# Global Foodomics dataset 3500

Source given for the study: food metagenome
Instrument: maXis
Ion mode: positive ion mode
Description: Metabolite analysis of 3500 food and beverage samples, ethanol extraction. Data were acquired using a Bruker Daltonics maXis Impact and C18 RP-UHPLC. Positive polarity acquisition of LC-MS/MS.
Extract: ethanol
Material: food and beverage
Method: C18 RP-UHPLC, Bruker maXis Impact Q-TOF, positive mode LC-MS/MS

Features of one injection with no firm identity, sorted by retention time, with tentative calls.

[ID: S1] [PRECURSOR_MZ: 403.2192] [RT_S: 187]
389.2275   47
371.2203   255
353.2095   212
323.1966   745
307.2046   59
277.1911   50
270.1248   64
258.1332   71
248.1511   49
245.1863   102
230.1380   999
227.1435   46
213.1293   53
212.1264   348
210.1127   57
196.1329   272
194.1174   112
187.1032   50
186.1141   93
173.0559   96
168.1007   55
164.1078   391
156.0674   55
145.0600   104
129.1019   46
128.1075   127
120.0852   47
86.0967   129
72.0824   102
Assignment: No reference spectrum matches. No formula scored well. Low-mass fragments fit 164.1078 C10H14NO+, 145.0600 C5H9N2O3+, 128.1075 C7H14NO+, 86.0967 C5H12N+.

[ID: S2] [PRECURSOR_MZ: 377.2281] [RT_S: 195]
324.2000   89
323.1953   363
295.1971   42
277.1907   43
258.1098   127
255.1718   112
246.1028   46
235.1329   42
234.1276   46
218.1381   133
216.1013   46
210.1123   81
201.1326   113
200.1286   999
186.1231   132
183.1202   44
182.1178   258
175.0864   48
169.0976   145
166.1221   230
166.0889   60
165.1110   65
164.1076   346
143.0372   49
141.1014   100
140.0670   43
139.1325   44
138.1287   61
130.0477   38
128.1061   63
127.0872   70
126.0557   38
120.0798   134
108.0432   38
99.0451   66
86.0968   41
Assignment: Ion C17H33N2O7+, likely [M+H]+ of C17H32N2O7; structure open.
Peak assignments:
  86.0968 = C5H12N+
  120.0798 = C8H10N+
  127.0872 = C6H11N2O+
  128.1061 = C7H14NO+
  141.1014 = C7H13N2O+
  164.1076 = C10H14NO+
  166.1221 = C10H16NO+
  169.0976 = C8H13N2O2+
  175.0864 = C10H11N2O+
  182.1178 = C10H16NO2+ loss of C7H17NO5
  200.1286 = C10H18NO3+ loss of C7H15NO4
  218.1381 = C10H20NO4+ loss of C7H13NO3
  235.1329 = C14H19O3+ loss of C3H14N2O4
  255.1718 = C13H23N2O3+ loss of C4H10O4
  258.1098 = C12H18O6+•
  277.1907 = C16H25N2O2+ loss of CH8O5
  323.1953 = C17H27N2O4+ loss of 3 H2O

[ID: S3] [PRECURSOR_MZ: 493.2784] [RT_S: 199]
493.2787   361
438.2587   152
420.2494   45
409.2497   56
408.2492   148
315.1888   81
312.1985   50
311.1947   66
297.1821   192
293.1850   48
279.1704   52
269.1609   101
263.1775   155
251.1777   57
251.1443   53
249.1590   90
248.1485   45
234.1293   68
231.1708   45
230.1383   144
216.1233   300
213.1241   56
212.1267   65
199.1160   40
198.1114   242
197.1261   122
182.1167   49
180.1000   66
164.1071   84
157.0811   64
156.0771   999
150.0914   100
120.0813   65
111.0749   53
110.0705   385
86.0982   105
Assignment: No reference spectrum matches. No formula scored well. Low-mass fragments fit 120.0813 C8H10N+, 110.0705 C5H8N3+.

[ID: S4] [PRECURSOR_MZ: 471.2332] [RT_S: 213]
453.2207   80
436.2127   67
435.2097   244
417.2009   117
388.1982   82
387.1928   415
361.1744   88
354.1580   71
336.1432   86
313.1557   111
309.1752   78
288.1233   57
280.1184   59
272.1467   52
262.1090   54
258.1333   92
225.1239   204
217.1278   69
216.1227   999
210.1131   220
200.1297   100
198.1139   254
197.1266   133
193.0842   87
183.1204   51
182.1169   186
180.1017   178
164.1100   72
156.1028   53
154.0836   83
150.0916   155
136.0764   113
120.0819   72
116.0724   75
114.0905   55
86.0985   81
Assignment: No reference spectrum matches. No formula scored well. Neutral losses: 2 H2O to 435.2097, 3 H2O to 417.2009. Low-mass fragments fit 150.0916 C9H12NO+, 136.0764 C8H10NO+.

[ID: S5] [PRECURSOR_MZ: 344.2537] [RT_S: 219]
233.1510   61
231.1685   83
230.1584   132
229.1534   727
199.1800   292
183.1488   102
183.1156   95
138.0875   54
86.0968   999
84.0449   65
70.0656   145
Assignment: Ion C17H34N3O4+, likely [M+H]+ of C17H33N3O4; structure open.
Peak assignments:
  70.0656 = C4H8N+
  84.0449 = C4H6NO+
  86.0968 = C5H12N+
  138.0875 = C3H12N3O3+
  183.1488 = C10H19N2O+ loss of C7H15NO3
  199.1800 = C11H23N2O+ loss of C6H11NO3
  229.1534 = C11H21N2O3+ loss of C6H13NO
Chance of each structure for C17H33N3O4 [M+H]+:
  8% Leu-Leu-Val, CC(C)CC(N)C(=O)NC(CC(C)C)C(=O)NC(C(=O)O)C(C)C
  4% Ile-Leu-Val, CCC(C)C(N)C(=O)NC(CC(C)C)C(=O)NC(C(=O)O)C(C)C
  88% other

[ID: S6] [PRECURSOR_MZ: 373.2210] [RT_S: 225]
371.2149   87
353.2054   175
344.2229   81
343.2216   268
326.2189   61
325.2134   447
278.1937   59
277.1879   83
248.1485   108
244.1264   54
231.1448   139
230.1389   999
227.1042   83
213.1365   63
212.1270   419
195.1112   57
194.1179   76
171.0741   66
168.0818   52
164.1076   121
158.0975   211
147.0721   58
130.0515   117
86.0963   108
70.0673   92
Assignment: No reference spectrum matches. No formula scored well. Low-mass fragments fit 164.1076 C10H14NO+, 86.0963 C5H12N+.

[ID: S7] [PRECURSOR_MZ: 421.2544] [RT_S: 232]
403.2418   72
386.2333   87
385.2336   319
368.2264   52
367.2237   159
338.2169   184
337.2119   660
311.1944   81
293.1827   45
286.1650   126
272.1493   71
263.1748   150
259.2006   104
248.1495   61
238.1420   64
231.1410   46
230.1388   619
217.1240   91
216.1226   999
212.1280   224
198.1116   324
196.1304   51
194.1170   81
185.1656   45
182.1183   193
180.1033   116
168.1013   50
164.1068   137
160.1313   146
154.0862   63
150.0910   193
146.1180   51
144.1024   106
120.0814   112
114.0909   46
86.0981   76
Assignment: Ion formula probably C19H37N2O8+.
Peak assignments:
  114.0909 = C6H12NO+
  120.0814 = C8H10N+
  144.1024 = C7H14NO2+
  146.1180 = C7H16NO2+
  150.0910 = C9H12NO+
  154.0862 = C8H12NO2+
  164.1068 = C10H14NO+
  168.1013 = C9H14NO2+
  182.1183 = C10H16NO2+
  185.1656 = C10H21N2O+
  194.1170 = C11H16NO2+
  198.1116 = C10H16NO3+
  212.1280 = C11H18NO3+
  216.1226 = C10H18NO4+
  230.1388 = C11H20NO4+ loss of C8H17NO4
  248.1495 = C11H22NO5+ loss of C8H15NO3
  259.2006 = C13H27N2O3+ loss of C6H10O5
  272.1493 = C13H22NO5+ loss of C6H15NO3
  286.1650 = C14H24NO5+ loss of C5H13NO3
  337.2119 = C18H29N2O4+ loss of CH8O4
  367.2237 = C19H31N2O5+ loss of 3 H2O
  385.2336 = C19H33N2O6+ loss of 2 H2O
  403.2418 = C19H35N2O7+ loss of H2O
Chance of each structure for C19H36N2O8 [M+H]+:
  11% CCOC(=O)C(CC(C)C)NC(=O)C(NCC(=O)C(O)C(O)C(O)CO)C(C)C (in silico)
  89% other

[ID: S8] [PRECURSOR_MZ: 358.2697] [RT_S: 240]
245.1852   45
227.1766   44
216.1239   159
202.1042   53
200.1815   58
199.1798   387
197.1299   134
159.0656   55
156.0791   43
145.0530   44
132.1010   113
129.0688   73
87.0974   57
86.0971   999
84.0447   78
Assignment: Ion C18H36N3O4+, likely [M+H]+ of C18H35N3O4; structure open.
Peak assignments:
  84.0447 = C4H6NO+
  86.0971 = C5H12N+
  132.1010 = C6H14NO2+
  159.0656 = C7H11O4+ loss of C11H25N3
  199.1798 = C11H23N2O+ loss of C7H13NO3
  216.1239 = C10H18NO4+ loss of C8H18N2
  227.1766 = C12H23N2O2+ loss of C6H13NO2
  245.1852 = C12H25N2O3+ loss of C6H11NO
Chance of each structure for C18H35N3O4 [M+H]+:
  15% Leu-leu-leu, CC(C)CC(N)C(=O)NC(CC(C)C)C(=O)NC(CC(C)C)C(=O)O
  4% Ile-Ile-Ile, CCC(C)C(N)C(=O)NC(C(=O)NC(C(=O)O)C(C)CC)C(C)CC
  81% other

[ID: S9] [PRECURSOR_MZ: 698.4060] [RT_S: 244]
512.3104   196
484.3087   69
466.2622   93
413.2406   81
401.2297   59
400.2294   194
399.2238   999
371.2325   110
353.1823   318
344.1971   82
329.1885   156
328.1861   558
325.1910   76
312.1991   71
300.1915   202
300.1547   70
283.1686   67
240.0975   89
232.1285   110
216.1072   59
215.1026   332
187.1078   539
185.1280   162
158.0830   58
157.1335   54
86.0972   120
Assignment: Ion formula probably C32H56N7O10+. A better scan would help confirm this.
Peak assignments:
  86.0972 = C5H12N+
  157.1335 = C8H17N2O+
  185.1280 = C9H17N2O2+
  187.1078 = C8H15N2O3+
  232.1285 = C9H18N3O4+
  240.0975 = C10H14N3O4+
  283.1686 = C19H23O2+
  300.1547 = C13H22N3O5+
  312.1991 = C9H26N7O5+
  325.1910 = C20H25N2O2+
  344.1971 = C19H26N3O3+
  371.2325 = C22H31N2O3+
  413.2406 = C19H33N4O6+

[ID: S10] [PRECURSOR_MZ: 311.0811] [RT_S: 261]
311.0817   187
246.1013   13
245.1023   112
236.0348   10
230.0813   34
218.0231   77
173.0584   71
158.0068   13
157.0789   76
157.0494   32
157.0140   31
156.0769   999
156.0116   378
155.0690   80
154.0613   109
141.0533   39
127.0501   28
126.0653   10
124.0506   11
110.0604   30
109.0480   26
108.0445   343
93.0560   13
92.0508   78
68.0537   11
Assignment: [M+H]+ of C12H14N4O4S, probably Sulfadimethoxine, COc1cc(NS(=O)(=O)c2ccc(N)cc2)nc(OC)n1. Likely class: Benzene and substituted derivatives.
Peak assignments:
  108.0445 = C6H6NO+
  154.0613 = C6H8N3O2+ from *Nc1cc(OC)nc(OC)n1
  156.0116 = C6H6NO2S+ from *S(=O)(=O)c1ccc(N)cc1
  156.0769 = C6H10N3O2+ from *Nc1cc(OC)nc(OC)n1
  218.0231 = C6H8N3O4S+ from *S(=O)(=O)Nc1cc(OC)nc(OC)n1
  245.1023 = C12H13N4O2+ loss of H2O2S
  311.0817 = C12H15N4O4S+ precursor
Chance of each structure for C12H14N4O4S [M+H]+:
  79% Sulfadimethoxine, COc1cc(NS(=O)(=O)c2ccc(N)cc2)nc(OC)n1
  9% sulphamoprine, COc1cc(OC)nc(NS(=O)(=O)c2ccc(N)cc2)n1
  5% Sulfadoxine, COc1ncnc(NS(=O)(=O)c2ccc(N)cc2)c1OC
  7% other

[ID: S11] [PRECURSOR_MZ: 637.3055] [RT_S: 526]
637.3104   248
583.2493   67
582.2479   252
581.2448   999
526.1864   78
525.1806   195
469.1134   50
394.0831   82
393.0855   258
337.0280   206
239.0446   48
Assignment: Ion formula probably C33H51O8P2+.
Peak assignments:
  239.0446 = C4H17O7P2+
  393.0855 = C15H23O8P2+
  525.1806 = C25H35O8P2+ loss of C8H16
  581.2448 = C29H43O8P2+ loss of C4H8
  637.3104 = C33H51O8P2+ precursor
Chance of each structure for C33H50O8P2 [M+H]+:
  47% CC(C)(C)c1ccc(OP2(=O)OCC3(CO2)COP(=O)(Oc2ccc(C(C)(C)C)cc2C(C)(C)C)OC3)c(C(C)(C)C)c1
  53% other

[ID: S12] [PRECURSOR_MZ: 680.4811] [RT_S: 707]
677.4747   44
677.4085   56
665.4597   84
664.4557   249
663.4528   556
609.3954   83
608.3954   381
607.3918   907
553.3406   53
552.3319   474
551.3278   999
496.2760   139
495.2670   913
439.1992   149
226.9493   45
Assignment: [M+NH4]+ of C42H63O4P, probably Tris(2,4-di-tert-butylphenyl)phosphate, CC(C)(C)c1ccc(OP(=O)(Oc2ccc(C(C)(C)C)cc2C(C)(C)C)Oc2ccc(C(C)(C)C)cc2C(C)(C)C)c(C(C)(C)C)c1. Likely class: Organic phosphoric acids and derivatives.
Peak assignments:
  495.2670 = C30H40O4P+ loss of C12H27N
  496.2760 = C30H41O4P+•
  551.3278 = C34H48O4P+ loss of C8H19N
  553.3406 = C34H50O4P+ loss of C8H17N
  607.3918 = C38H56O4P+ loss of C4H11N
  663.4528 = C42H64O4P+ loss of NH3
Chance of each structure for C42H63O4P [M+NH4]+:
  80% Tris(2,4-di-tert-butylphenyl)phosphate, CC(C)(C)c1ccc(OP(=O)(Oc2ccc(C(C)(C)C)cc2C(C)(C)C)Oc2ccc(C(C)(C)C)cc2C(C)(C)C)c(C(C)(C)C)c1
  20% other

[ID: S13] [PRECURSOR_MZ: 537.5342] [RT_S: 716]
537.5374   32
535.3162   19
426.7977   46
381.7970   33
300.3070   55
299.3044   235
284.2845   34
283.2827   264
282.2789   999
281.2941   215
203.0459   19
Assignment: [M+H]+ of C34H68N2O2; a weak lead is N-[2-(hexadecanoylamino)ethyl]hexadecanamide, CCCCCCCCCCCCCCCC(=O)NCCNC(=O)CCCCCCCCCCCCCCC or something close to it. Likely class: Fatty Acyls.
Peak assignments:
  281.2941 = C18H37N2+
  282.2789 = C18H36NO+
  299.3044 = C18H39N2O+
  537.5374 = C34H69N2O2+ precursor
Chance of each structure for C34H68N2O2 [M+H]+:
  68% N-[2-(hexadecanoylamino)ethyl]hexadecanamide, CCCCCCCCCCCCCCCC(=O)NCCNC(=O)CCCCCCCCCCCCCCC
  32% other

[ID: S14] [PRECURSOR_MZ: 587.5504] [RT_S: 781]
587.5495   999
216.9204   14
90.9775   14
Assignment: Likely inorganic or metal-containing ion. A better scan would help confirm this.

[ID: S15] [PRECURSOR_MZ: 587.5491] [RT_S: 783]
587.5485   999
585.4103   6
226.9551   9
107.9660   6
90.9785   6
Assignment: The ion is C36H72N2NaO2+. This ion alone may not settle the call.

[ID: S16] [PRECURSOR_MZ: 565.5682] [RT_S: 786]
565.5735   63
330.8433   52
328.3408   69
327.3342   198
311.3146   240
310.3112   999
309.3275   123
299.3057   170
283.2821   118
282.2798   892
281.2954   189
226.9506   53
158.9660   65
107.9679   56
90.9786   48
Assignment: [M+H]+ of C36H72N2O2; a weak lead is N-[2-(hexadecanoylamino)ethyl]octadecanamide, CCCCCCCCCCCCCCCCCC(=O)NCCNC(=O)CCCCCCCCCCCCCCC or something close to it. Likely class: Fatty Acyls.
Peak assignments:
  281.2954 = C18H37N2+
  282.2798 = C18H36NO+
  299.3057 = C18H39N2O+
  309.3275 = C20H41N2+
  310.3112 = C20H40NO+
Chance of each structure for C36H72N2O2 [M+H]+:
  55% N-[2-(hexadecanoylamino)ethyl]octadecanamide, CCCCCCCCCCCCCCCCCC(=O)NCCNC(=O)CCCCCCCCCCCCCCC
  45% other
